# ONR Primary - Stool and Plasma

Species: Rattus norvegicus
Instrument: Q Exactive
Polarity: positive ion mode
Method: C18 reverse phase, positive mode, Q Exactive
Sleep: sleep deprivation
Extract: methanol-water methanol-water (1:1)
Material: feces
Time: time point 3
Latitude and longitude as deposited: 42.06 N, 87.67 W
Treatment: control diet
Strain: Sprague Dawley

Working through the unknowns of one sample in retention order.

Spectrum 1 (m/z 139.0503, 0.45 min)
56.9656:7 74.0970:4 93.0452:13[C5H5N2+ loss of CH2O2] 93.0703:4 95.0608:20[C5H7N2+ loss of CO2] 96.0448:8[C5H6NO+ loss of HNCO] 97.0400:4[C4H5N2O+ loss of C2H2O] 112.0396:17[C5H6NO2+ loss of HCN] 121.0398:83[C6H5N2O+ loss of H2O] 139.0502:100[precursor]
Which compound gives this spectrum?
[M+H]+ of C6H6N2O2, probably Urocanic acid, O=C(O)C=Cc1cnc[nH]1. (p = 0.74).
Ranked candidates for C6H6N2O2 [M+H]+: Urocanic acid, O=C(O)C=Cc1cnc[nH]1: 74%; 2-(1H-pyrimidin-6-ylidene)acetic acid, O=C(O)C=C1C=CN=CN1: 5%; none of these: 21%

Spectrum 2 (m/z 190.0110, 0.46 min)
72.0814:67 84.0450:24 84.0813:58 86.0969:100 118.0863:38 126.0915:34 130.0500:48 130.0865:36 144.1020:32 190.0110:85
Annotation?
The ion is C7H5NNaO4+. Another ion of the same compound would help confirm this. Much of the strong signal is not assigned to this ion.

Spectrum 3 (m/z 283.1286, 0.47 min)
70.0657:21[C4H8N+] 74.0607:89[C3H8NO+] 84.0814:19[C5H10N+] 123.0920:22[C7H11N2+] 136.0617:29 136.0754:54[C8H10NO+] 165.0547:23[C9H9O3+] 182.0814:40[C9H12NO3+] 239.1401:30[C12H19N2O3+ loss of CO2] 283.1281:100[precursor]
Which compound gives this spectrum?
Likely Thr-Tyr, CC(O)C(N)C(=O)NC(Cc1ccc(O)cc1)C(=O)O or a close isomer (C13H18N2O5, [M+H]+). Class: Carboxylic acids and derivatives. (p = 0.74).
Ranked candidates for C13H18N2O5 [M+H]+: Thr-Tyr, CC(O)C(N)C(=O)NC(Cc1ccc(O)cc1)C(=O)O: 74%; none of these: 26%
